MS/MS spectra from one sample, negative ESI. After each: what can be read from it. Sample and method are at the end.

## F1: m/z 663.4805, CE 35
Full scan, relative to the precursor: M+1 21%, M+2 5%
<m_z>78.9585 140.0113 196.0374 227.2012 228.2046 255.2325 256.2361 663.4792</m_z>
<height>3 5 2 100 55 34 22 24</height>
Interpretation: [M-H]- of PE 30:0, C35H70NO8P. The selected precursor is its M+1 isotope peak. (p = 0.92). Elutes at 1.5 min.

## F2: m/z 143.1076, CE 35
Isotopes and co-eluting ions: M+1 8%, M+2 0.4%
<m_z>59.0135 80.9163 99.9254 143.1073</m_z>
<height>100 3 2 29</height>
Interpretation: C8H15O2-; most likely C8H16O2 as [M-H]-. No structure assigned. (p = 0.79). Elutes at 1.4 min.
Fragment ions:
- m/z 143.1073 C8H15O2- precursor
- m/z 59.0135 C2H3O2- loss of C6H12
Structure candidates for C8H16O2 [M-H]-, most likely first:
- Hexyl acetate, CCCCCCOC(C)=O, p=0.09
- octanoate, CCCCCCCC(=O)O, p=0.09
- not listed, p=0.82

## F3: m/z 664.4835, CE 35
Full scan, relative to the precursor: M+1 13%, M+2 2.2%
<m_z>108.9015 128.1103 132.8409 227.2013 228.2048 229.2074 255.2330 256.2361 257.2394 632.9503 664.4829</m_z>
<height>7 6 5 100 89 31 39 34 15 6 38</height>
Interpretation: Probably PE 30:0, C35H70NO8P, as [M-H]-. The selected precursor is its M+2 isotope peak. (p = 0.88). Elutes at 1.4 min.

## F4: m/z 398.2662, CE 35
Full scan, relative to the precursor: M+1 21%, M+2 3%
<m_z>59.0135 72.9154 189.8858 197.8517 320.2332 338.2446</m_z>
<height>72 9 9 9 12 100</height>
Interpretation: Best ion formula, uncertain: C20H36N3O5-. (p = 0.89). Elutes at 1.5 min.
Fragment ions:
- m/z 338.2446 C18H32N3O3- loss of C2H4O2
- m/z 320.2332 C18H30N3O2- loss of C2H6O3
- m/z 59.0135 C2H3O2-

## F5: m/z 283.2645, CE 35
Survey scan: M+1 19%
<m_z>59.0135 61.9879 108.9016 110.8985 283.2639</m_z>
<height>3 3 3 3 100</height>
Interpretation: Composition C18H35O2-; not identified further. Elutes at 1.5 min.

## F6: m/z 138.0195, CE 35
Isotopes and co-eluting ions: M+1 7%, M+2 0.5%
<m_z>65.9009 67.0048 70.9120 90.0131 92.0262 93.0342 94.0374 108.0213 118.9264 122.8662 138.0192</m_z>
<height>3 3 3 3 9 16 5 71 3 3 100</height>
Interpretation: Composition C6H4NO3-; not identified further. This scan alone may not settle the call. Elutes at 1.4 min.

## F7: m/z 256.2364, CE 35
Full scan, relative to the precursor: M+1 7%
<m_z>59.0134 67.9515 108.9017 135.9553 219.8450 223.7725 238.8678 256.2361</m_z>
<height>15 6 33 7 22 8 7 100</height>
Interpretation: Composition C16H31O2-; not identified further. The selected precursor is its M+1 isotope peak. Elutes at 1.5 min.

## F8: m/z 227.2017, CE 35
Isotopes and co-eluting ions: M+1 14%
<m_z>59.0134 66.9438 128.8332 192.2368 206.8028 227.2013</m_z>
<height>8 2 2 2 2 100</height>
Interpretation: Composition C14H27O2-; not identified further. May be an in-source fragment. Elutes at 1.5 min.

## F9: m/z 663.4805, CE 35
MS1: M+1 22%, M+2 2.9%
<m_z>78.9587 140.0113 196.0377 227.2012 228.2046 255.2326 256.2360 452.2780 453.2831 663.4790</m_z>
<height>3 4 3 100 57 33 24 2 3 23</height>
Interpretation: [M-H]- of PE 30:0, C35H70NO8P. The selected precursor is its M+1 isotope peak. (p = 0.92). Elutes at 1.4 min.

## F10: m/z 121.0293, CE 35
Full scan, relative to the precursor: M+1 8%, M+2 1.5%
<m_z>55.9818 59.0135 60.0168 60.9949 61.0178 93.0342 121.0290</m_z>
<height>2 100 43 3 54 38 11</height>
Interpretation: C7H5O2-; most likely C7H6O2 as [M-H]-. No structure assigned. Elutes at 1.5 min.

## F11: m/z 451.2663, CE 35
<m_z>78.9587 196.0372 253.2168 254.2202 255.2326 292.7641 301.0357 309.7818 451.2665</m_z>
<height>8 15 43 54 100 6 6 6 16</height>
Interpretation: Probably LPE 16:1, C21H42NO7P, as [M-H]-. The selected precursor is its M+1 isotope peak. (p = 0.79). Elutes at 1.4 min.

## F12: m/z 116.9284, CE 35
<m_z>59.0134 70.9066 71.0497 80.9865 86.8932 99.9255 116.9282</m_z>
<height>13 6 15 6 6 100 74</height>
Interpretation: No confident formula. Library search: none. Elutes at 1.5 min.

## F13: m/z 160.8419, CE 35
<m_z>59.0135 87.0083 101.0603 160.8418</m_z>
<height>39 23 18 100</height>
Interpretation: Likely inorganic or metal-containing ion. This scan alone may not settle the call. (p = 0.78). Elutes at 1.5 min.

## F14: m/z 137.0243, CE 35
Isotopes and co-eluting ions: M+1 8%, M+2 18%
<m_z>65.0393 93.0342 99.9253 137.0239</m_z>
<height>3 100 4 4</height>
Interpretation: [M-H]- of C7H6O3; best candidate, uncertain: Salicylic acid, O=C(O)c1ccccc1O. Likely class: Benzene and substituted derivatives. (p = 0.50). Elutes at 1.5 min.
Fragment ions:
- m/z 137.0239 C7H5O3- precursor
- m/z 93.0342 C6H5O- loss of CO2
Structure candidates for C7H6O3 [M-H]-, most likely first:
- Salicylic acid, O=C(O)c1ccccc1O, p=0.50
- 4-Hydroxybenzoic acid, O=C(O)c1ccc(O)cc1, p=0.07
- 3,4-Dihydroxybenzaldehyde, O=Cc1ccc(O)c(O)c1, p=0.04
- not listed, p=0.39

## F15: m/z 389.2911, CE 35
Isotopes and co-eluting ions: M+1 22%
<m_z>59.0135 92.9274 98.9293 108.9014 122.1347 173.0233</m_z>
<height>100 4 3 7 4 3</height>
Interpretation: Best ion formula, uncertain: C21H41O6-. (p = 0.80). Elutes at 1.5 min.
Fragment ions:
- m/z 59.0135 C2H3O2-

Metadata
Organism or sample type: Vibrio cholerae
Mass spectrometer: Thermo Fusion Orbitrap
Sample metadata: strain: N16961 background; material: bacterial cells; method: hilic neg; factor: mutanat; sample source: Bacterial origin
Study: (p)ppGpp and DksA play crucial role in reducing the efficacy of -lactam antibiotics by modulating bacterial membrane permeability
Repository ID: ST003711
